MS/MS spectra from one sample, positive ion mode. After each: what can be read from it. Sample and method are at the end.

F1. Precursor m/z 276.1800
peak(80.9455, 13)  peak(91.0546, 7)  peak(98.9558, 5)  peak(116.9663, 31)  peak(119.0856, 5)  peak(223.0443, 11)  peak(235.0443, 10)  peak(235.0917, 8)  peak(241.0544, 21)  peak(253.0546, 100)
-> Fragments with one fitting formula: 91.0546 C7H7+. Formula: undetermined. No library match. Retention time: 246 s.

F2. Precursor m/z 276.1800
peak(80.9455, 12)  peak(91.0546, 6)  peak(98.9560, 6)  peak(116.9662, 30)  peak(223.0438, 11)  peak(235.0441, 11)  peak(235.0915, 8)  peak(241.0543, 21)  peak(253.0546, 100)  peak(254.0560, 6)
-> Fragments with one fitting formula: 91.0546 C7H7+. Formula: undetermined. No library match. Retention time: 245 s.

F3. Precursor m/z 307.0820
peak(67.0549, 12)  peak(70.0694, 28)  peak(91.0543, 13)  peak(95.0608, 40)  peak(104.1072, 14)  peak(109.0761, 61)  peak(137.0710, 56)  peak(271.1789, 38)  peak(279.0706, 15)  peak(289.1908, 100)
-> Best ion formula, uncertain: C16H11N4O3+. This scan alone may not settle the call. Retention time: 245 s.

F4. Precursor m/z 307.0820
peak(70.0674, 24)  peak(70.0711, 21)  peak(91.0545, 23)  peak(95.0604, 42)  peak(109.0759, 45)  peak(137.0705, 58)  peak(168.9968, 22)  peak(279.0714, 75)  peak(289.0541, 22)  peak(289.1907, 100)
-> Best ion formula, uncertain: C15H15O7+. This scan alone may not settle the call. Retention time: 246 s.

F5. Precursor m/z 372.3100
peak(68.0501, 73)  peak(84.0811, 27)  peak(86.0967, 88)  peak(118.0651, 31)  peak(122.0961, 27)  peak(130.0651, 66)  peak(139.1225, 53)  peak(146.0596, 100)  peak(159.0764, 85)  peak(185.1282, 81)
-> Best ion formula, uncertain: C21H42NO4+. This scan alone may not settle the call. Retention time: 245 s.
Annotated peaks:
- 130.0651 C9H8N+
- 122.0961 C8H12N+
- 118.0651 C8H8N+
- 86.0967 C5H12N+
- 84.0811 C5H10N+
- 68.0501 C4H6N+

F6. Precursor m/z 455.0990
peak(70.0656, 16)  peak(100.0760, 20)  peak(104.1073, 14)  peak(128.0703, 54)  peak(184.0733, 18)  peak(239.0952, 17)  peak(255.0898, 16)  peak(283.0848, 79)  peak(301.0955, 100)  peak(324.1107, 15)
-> Likely metal adduct ion. Retention time: 246 s.

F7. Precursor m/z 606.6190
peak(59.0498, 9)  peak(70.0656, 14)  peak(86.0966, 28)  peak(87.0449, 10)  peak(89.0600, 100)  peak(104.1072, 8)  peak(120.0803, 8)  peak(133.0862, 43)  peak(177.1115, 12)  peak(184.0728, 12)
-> Fragments with one fitting formula: 104.1072 C5H14NO+, 89.0600 C4H9O2+, 87.0449 C4H7O2+, 86.0966 C5H12N+, 70.0656 C4H8N+, 59.0498 C3H7O+. Often a marker: 89.0600 (polyethylene glycol unit); isomers are possible. Formula: undetermined. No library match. Retention time: 245 s.

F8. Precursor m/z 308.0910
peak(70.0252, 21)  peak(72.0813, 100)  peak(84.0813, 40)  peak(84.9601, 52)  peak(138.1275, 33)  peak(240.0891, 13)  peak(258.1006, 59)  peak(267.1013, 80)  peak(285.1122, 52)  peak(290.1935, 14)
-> Fragments with one fitting formula: 84.0813 C5H10N+, 72.0813 C4H10N+. Often a marker: 84.0813 (lysine or pipecolate immonium); isomers are possible. Formula: undetermined. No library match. Retention time: 245 s.

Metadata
Source: Papio
Instrument: Q Exactive
Study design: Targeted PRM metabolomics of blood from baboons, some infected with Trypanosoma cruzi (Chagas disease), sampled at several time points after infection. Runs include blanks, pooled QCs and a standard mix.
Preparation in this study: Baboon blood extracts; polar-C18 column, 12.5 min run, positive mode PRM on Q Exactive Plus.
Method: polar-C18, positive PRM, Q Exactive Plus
Material: blood
Dataset: Massive UTEP BB Pos PRM 04192019
